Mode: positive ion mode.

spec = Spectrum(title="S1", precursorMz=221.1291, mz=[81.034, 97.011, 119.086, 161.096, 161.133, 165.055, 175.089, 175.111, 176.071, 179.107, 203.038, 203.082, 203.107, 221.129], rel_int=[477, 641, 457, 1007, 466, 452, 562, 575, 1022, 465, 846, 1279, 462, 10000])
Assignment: Precursor loses C2H7N to 176.071. Low-mass fragments fit 119.086 C9H11+, 81.034 C5H5O+. Observed at 1.2 min.

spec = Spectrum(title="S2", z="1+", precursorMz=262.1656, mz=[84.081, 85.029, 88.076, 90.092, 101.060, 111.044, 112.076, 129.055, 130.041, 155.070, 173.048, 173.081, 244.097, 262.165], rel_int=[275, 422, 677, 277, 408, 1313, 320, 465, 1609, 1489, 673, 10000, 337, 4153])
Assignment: Tentative composition C12H24NO5+. A better scan would help confirm this. (p = 0.86). Observed at 1.3 min.

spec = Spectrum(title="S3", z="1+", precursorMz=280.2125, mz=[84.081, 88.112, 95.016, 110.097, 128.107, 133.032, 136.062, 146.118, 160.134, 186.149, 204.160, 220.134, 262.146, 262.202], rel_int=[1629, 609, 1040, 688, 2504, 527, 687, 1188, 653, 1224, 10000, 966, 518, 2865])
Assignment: Precursor loses H2O to 262.202. Tentative formulas, best first: C13H30NO5+ (score 0.89, explains 69%). The first would be C13H29NO5 as [M+H]+. Under C13H30NO5+: main product ions: 262.202 C13H28NO4+, 204.160 C10H22NO3+, 186.149 C10H20NO2+, 146.118 C7H16NO2+, 128.107 C7H14NO+, 84.081 C5H10N+. Observed at 1.2 min.

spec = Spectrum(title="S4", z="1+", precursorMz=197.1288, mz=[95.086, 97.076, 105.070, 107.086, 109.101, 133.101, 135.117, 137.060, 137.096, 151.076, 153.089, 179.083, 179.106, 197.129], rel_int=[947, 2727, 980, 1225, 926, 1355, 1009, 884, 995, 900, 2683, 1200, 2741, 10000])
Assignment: Composition C10H17N2O2+; not identified further. Another ion of the same compound would help confirm this. (p = 0.91). Observed at 1.4 min.

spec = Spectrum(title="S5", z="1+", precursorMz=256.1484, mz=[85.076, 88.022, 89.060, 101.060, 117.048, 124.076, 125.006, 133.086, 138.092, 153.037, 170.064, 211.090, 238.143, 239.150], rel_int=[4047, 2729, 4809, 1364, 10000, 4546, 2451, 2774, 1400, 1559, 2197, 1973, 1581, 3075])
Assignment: Precursor loses C2H7N to 211.090. Low-mass fragments fit 138.092 C8H12NO+, 124.076 C7H10NO+, 85.076 C4H9N2+. Observed at 1.2 min.

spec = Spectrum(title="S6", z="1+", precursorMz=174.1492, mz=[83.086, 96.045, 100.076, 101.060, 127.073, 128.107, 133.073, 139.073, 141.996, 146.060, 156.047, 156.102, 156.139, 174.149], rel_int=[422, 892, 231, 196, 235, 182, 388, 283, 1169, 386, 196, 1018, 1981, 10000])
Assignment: Precursor loses H2O to 156.139, C3H9NO2 to 83.086. Ion C9H20NO2+, likely [M+H]+ of C9H19NO2; structure open. Observed at 1.5 min.

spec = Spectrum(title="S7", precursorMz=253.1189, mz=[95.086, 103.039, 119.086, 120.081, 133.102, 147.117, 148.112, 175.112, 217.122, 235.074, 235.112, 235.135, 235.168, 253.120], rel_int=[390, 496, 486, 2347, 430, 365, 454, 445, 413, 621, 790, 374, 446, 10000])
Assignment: Low-mass fragments fit 148.112 C10H14N+, 147.117 C11H15+, 133.102 C10H13+, 120.081 C8H10N+, 119.086 C9H11+, 103.039 C4H7O3+, 95.086 C7H11+. Observed at 1.2 min.

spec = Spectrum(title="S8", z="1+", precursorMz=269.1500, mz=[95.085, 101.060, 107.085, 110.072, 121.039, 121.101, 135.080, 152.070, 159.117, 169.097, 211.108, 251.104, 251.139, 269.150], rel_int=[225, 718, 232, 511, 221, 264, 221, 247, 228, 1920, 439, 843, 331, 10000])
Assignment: Precursor loses H2O to 251.139. Low-mass fragments fit 169.097 C8H13N2O2+, 159.117 C12H15+, 121.101 C9H13+, 121.039 C6H5N2O+, 110.072 C5H8N3+, 107.085 C8H11+, 101.060 C5H9O2+, 95.085 C7H11+. Observed at 1.5 min.

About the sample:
Source given for the study: environmental samples
MS platform: Q Exactive
Material: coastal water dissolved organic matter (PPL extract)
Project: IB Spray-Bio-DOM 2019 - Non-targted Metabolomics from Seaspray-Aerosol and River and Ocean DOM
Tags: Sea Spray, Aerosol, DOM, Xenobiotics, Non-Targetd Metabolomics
